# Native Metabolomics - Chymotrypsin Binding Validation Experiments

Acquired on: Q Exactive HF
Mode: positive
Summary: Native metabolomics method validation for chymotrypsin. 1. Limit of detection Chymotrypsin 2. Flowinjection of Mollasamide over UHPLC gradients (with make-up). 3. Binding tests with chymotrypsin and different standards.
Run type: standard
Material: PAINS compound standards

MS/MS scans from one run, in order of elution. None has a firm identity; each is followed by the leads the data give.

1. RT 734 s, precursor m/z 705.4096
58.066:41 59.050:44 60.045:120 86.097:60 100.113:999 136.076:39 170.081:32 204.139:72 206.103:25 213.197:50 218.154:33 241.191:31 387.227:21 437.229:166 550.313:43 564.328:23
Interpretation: By mass alone: 100.113 C6H14N+, 86.097 C5H12N+.

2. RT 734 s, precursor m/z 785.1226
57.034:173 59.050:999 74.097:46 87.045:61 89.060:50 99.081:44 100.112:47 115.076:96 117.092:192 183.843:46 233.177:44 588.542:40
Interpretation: By mass alone: 117.092 C6H13O2+, 115.076 C6H11O2+.

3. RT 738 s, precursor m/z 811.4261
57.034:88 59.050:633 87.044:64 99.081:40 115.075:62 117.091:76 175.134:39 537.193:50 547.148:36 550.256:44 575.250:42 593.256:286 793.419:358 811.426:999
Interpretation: Neutral losses: H2O to 793.419. By mass alone: 99.081 C6H11O+, 87.044 C4H7O2+.

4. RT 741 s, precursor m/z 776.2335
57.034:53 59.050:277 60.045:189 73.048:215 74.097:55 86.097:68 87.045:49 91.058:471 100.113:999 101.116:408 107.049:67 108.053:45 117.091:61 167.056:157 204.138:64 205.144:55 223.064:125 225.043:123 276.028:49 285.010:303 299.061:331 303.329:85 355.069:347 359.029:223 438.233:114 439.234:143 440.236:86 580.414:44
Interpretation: By mass alone: 117.091 C6H13O2+, 107.049 C7H7O+, 100.113 C6H14N+, 86.097 C5H12N+.

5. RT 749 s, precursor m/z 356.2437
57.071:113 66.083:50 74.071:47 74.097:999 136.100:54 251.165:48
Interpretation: C19H34NO5+; most likely C19H33NO5 as [M+H]+. No structure assigned.
Fragment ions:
m/z 251.165 C15H23O3+
m/z 74.097 C4H12N+
m/z 57.071 C4H9+

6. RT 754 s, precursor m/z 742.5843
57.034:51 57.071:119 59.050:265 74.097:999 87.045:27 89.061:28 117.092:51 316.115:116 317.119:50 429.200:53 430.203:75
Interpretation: By mass alone: 117.092 C6H13O2+, 74.097 C4H12N+.

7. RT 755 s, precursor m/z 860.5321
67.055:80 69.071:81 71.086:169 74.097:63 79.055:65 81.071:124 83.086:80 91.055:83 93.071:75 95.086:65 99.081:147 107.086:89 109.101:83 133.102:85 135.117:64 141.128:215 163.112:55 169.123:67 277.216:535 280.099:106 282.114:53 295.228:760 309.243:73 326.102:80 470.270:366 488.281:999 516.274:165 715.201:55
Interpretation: By mass alone: 169.123 C10H17O2+, 163.112 C11H15O+, 141.128 C9H17O+, 135.117 C10H15+, 133.102 C10H13+, 109.101 C8H13+, 107.086 C8H11+, 99.081 C6H11O+, 95.086 C7H11+, 93.071 C7H9+, 91.055 C7H7+, 83.086 C6H11+, 81.071 C6H9+, 79.055 C6H7+, 74.097 C4H12N+, 71.086 C5H11+.

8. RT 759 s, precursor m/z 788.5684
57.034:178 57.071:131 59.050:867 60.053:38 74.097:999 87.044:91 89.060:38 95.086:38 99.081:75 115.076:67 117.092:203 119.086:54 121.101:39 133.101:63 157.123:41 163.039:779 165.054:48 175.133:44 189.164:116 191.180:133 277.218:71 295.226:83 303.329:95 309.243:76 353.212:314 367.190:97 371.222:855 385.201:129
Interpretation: By mass alone: 133.101 C10H13+, 119.086 C9H11+, 117.092 C6H13O2+, 115.076 C6H11O2+, 99.081 C6H11O+, 87.044 C4H7O2+, 74.097 C4H12N+, 57.034 C3H5O+.

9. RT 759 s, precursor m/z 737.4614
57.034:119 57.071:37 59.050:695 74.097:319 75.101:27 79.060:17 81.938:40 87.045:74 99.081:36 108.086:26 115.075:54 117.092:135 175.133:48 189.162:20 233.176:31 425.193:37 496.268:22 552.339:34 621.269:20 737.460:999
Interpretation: By mass alone: 117.092 C6H13O2+, 115.075 C6H11O2+, 87.045 C4H7O2+, 74.097 C4H12N+.

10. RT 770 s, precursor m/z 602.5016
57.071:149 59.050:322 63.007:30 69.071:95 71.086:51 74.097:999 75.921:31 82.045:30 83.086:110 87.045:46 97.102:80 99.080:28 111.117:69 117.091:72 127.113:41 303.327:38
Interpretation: By mass alone: 117.091 C6H13O2+, 111.117 C8H15+, 97.102 C7H13+, 83.086 C6H11+, 74.097 C4H12N+.

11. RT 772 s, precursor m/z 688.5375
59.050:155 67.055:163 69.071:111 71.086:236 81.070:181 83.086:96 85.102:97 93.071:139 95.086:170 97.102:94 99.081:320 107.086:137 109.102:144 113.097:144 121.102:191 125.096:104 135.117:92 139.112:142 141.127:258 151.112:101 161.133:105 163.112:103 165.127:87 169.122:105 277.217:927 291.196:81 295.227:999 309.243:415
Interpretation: By mass alone: 161.133 C12H17+, 151.112 C10H15O+, 125.096 C8H13O+, 121.102 C9H13+, 113.097 C7H13O+, 109.102 C8H13+, 107.086 C8H11+, 99.081 C6H11O+, 97.102 C7H13+, 95.086 C7H11+, 85.102 C6H13+, 83.086 C6H11+, 81.070 C6H9+, 71.086 C5H11+.

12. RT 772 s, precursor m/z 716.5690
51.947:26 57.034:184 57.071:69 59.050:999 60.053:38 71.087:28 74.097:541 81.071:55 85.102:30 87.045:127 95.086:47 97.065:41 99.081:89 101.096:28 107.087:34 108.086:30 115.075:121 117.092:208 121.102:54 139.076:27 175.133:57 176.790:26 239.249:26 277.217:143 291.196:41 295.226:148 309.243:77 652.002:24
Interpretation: By mass alone: 121.102 C9H13+, 117.092 C6H13O2+, 115.075 C6H11O2+, 99.081 C6H11O+, 87.045 C4H7O2+, 81.071 C6H9+, 74.097 C4H12N+.

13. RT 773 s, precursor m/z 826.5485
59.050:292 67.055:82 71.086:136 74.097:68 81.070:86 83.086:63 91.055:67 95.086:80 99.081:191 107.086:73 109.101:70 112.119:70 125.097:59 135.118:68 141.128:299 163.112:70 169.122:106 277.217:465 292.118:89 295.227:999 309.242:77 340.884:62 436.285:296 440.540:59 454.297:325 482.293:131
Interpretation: By mass alone: 163.112 C11H15O+, 141.128 C9H17O+, 135.118 C10H15+, 125.097 C8H13O+, 109.101 C8H13+, 107.086 C8H11+, 99.081 C6H11O+, 95.086 C7H11+, 91.055 C7H7+, 81.070 C6H9+.

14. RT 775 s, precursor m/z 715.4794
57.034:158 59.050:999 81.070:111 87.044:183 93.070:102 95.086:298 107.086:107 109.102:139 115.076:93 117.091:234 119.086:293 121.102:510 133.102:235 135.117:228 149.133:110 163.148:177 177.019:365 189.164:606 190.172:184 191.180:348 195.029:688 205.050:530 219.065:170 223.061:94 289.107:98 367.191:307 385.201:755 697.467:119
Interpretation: Tentative composition C42H67O9+.
Fragment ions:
m/z 385.201 C23H29O5+
m/z 223.061 C11H11O5+
m/z 219.065 C12H11O4+
m/z 205.050 C11H9O4+
m/z 195.029 C9H7O5+
m/z 191.180 C14H23+
m/z 190.172 C14H22+•
m/z 189.164 C14H21+
m/z 177.019 C9H5O4+
m/z 163.148 C12H19+
m/z 149.133 C11H17+
m/z 135.117 C10H15+
m/z 133.102 C10H13+
m/z 121.102 C9H13+
m/z 119.086 C9H11+
m/z 117.091 C6H13O2+
m/z 115.076 C6H11O2+
m/z 109.102 C8H13+
m/z 107.086 C8H11+
m/z 95.086 C7H11+
m/z 93.070 C7H9+
m/z 87.044 C4H7O2+
m/z 81.070 C6H9+
m/z 59.050 C3H7O+
m/z 57.034 C3H5O+

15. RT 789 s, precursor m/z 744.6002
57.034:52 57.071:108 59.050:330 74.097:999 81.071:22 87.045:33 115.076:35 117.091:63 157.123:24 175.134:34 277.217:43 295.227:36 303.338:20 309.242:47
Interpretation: By mass alone: 117.091 C6H13O2+, 74.097 C4H12N+.

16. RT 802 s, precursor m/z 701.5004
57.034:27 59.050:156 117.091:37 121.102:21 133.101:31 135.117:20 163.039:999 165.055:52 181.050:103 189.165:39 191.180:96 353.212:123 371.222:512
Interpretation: Formula candidates: C42H69O8+ (score 0.69, explains 87%). Top candidate: [M+H]+ of C42H68O8. Assuming C42H69O8+: main product ions: 371.222 C23H31O4+, 353.212 C23H29O3+, 191.180 C14H23+, 181.050 C9H9O4+, 165.055 C9H9O3+, 163.039 C9H7O3+, 59.050 C3H7O+.

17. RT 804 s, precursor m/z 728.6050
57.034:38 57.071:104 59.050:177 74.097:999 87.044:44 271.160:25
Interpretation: Formula candidates: C42H82NO8+ (score 0.62, explains 61%). Top candidate: [M+H]+ of C42H81NO8. Assuming C42H82NO8+: peaks explained: 87.044 C4H7O2+, 74.097 C4H12N+, 59.050 C3H7O+, 57.071 C4H9+.

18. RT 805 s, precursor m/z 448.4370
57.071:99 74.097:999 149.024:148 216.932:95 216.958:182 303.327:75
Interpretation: Tentative composition C26H58NO4+. Another ion of the same compound would help confirm this.
Fragment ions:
m/z 74.097 C4H12N+
m/z 57.071 C4H9+

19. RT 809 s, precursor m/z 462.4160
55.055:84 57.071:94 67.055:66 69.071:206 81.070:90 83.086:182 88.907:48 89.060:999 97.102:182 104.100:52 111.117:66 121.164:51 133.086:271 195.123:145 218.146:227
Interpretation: Tentatively 2-[2-[2-(2-octadec-9-enoxyethoxy)ethoxy]ethoxy]ethanol, CCCCCCCCC=CCCCCCCCCOCCOCCOCCOCCO or a related isomer (C26H52O5, [M+NH4]+). Class: Organooxygen compounds.
Chance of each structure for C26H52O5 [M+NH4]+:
2-[2-[2-(2-octadec-9-enoxyethoxy)ethoxy]ethoxy]ethanol, CCCCCCCCC=CCCCCCCCCOCCOCCOCCOCCO 61%
not listed 39%
Fragment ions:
m/z 195.123 C8H19O5+
m/z 111.117 C8H15+
m/z 97.102 C7H13+
m/z 83.086 C6H11+
m/z 81.070 C6H9+
m/z 69.071 C5H9+
m/z 67.055 C5H7+
m/z 57.071 C4H9+
m/z 55.055 C4H7+
